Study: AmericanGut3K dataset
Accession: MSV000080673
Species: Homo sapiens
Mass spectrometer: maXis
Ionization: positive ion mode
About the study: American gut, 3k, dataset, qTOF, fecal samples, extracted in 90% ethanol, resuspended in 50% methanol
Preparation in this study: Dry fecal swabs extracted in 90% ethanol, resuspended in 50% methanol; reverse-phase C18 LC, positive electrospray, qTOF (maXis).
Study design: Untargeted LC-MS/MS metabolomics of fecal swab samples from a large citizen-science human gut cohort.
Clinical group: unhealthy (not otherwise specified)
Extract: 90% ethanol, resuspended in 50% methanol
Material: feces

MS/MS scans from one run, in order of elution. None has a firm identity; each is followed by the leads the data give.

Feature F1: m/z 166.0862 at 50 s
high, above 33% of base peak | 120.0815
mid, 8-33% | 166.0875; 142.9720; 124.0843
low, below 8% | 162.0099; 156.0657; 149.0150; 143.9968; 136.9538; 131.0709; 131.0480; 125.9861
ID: Tentatively Phenylalanine, NC(Cc1ccccc1)C(=O)O (C9H11NO2, [M+H]+). (p = 0.52).
Assigned peaks: 166.0875 precursor; 131.0480 C9H7O+ (H2O + NH3 lost); 120.0815 C8H10N+ (CH2O2 lost)
Chance of each structure for C9H11NO2 [M+H]+: 0.52 Phenylalanine, NC(Cc1ccccc1)C(=O)O; 0.48 not listed

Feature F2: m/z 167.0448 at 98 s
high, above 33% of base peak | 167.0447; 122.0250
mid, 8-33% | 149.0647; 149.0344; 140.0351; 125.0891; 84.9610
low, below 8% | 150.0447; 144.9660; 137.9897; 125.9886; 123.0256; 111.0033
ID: Tentative composition C7H7N2O3+. A better scan would help confirm this.

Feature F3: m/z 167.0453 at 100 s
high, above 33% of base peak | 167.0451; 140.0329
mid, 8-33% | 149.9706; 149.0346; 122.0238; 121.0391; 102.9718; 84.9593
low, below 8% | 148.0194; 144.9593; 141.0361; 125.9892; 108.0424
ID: Tentative composition C7H7N2O3+. The call may need more than this one scan.

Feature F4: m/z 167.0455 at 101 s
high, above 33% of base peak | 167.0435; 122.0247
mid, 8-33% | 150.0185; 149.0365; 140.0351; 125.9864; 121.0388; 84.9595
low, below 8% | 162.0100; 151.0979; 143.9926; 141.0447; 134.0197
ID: Tentative composition C7H7N2O3+. The call may need more than this one scan.

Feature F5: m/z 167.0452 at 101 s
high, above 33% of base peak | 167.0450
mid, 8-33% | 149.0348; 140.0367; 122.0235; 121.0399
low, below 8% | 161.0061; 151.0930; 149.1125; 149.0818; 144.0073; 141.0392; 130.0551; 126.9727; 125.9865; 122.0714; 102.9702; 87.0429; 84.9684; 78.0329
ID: Tentative composition C7H7N2O3+. The call may need more than this one scan. (p = 0.77).
Assigned peaks: 167.0450 precursor; 149.0348 C7H5N2O2+ (H2O lost); 122.0235 C6H4NO2+ (CH3NO lost); 121.0399 C6H5N2O+ (CH2O2 lost); 78.0329 C5H4N+ (C2H3NO3 lost)
Chance of each structure for C7H6N2O3 [M+H]+: 0.50 6-carbamoylpyridine-2-carboxylic acid, NC(=O)c1cccc(C(=O)O)n1; 0.50 not listed

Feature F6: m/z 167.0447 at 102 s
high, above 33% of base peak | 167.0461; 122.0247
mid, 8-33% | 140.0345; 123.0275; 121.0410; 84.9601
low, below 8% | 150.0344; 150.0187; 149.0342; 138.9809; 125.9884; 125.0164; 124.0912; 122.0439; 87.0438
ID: Tentative composition C7H7N2O3+. The call may need more than this one scan.

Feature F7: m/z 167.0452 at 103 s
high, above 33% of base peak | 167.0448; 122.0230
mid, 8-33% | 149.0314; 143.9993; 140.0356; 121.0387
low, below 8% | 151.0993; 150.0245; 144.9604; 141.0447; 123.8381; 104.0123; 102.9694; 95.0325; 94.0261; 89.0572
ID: Tentative composition C7H7N2O3+. The call may need more than this one scan.

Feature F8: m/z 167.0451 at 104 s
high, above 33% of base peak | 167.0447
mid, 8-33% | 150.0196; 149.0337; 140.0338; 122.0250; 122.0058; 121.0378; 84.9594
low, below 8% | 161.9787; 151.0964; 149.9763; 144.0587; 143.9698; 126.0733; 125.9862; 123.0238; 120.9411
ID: Tentative composition C7H7N2O3+. The call may need more than this one scan.

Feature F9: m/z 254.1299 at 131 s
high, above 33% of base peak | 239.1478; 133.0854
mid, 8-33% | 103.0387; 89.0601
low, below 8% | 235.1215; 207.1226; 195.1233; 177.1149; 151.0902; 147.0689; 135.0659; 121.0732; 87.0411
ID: Unknown.

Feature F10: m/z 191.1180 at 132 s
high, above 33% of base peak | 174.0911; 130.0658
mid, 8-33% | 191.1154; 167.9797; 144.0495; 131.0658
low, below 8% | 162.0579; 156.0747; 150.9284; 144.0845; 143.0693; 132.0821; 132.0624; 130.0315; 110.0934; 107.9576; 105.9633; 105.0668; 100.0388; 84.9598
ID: Tentatively Tryptophanol, NC(CO)Cc1c[nH]c2ccccc12 (C11H14N2O, [M+H]+). Likely class: Indoles and derivatives. A better scan would help confirm this. (p = 0.56).
Assigned peaks: 191.1154 precursor; 174.0911 C11H12NO+ (NH3 lost); 130.0658 C9H8N+ (C2H7NO lost)
Chance of each structure for C11H14N2O [M+H]+: 0.56 Tryptophanol, NC(CO)Cc1c[nH]c2ccccc12; 0.44 not listed

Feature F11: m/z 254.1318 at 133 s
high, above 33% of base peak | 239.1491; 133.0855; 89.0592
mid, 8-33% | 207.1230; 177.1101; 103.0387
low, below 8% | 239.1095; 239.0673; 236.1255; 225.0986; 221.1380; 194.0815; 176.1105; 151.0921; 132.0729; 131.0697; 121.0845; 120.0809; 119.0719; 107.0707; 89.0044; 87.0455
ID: No annotation.

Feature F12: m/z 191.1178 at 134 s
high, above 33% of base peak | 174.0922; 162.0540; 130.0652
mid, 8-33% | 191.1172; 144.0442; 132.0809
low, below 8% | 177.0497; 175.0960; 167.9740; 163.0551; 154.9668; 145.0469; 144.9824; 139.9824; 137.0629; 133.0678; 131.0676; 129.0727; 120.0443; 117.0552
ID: Composition C11H15N2O+; not identified further. A better scan would help confirm this.

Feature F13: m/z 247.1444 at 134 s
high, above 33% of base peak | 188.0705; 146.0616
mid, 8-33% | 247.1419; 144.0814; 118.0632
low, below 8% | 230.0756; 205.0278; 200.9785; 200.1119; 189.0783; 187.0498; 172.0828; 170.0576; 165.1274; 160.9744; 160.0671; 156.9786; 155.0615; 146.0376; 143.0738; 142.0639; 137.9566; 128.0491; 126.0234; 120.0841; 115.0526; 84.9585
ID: Composition C14H19N2O2+; not identified further. Likely class: Carboxylic acids and derivatives. A better scan would help confirm this. (p = 0.98).
Assigned peaks: 247.1419 precursor; 188.0705 C11H10NO2+ (C3H9N lost); 165.1274 C11H17O+ (C3H2N2O lost); 144.0814 C10H10N+

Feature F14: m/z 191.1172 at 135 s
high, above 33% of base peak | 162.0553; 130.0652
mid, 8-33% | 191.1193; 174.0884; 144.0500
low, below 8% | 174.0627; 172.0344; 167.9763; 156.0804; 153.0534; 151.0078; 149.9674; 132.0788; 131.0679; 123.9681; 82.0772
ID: Tentatively Tryptophanol, NC(CO)Cc1c[nH]c2ccccc12 (C11H14N2O, [M+H]+). Likely class: Indoles and derivatives. A better scan would help confirm this. (p = 0.68).
Assigned peaks: 191.1193 precursor; 130.0652 C9H8N+ (C2H7NO lost)
Chance of each structure for C11H14N2O [M+H]+: 0.68 Tryptophanol, NC(CO)Cc1c[nH]c2ccccc12; 0.32 not listed

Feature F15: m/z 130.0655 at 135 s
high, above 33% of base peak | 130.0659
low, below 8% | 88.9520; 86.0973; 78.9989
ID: Tentative composition C9H8N+. Possibly formed in the source.

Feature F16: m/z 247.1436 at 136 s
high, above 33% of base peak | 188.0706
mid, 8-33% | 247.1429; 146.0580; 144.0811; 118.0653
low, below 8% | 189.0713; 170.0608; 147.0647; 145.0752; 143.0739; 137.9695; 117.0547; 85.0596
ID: Composition C14H19N2O2+; not identified further. A better scan would help confirm this. (p = 0.98).
Assigned peaks: 188.0706 C11H10NO2+ (C3H9N lost); 144.0811 C10H10N+; 118.0653 C8H8N+

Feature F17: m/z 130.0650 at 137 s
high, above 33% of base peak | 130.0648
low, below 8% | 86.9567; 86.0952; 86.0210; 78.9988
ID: Tentative composition C9H8N+.

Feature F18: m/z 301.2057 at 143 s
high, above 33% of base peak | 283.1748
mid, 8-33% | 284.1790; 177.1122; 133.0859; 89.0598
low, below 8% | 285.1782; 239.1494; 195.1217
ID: Fragments with one fitting formula: 89.0598 C4H9O2+. Possible markers: 89.0598 (polyethylene glycol unit).

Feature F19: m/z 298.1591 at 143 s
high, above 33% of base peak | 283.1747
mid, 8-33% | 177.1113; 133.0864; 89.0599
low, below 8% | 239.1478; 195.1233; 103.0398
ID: Fragments with one fitting formula: 89.0599 C4H9O2+. Possible markers: 89.0599 (polyethylene glycol unit).
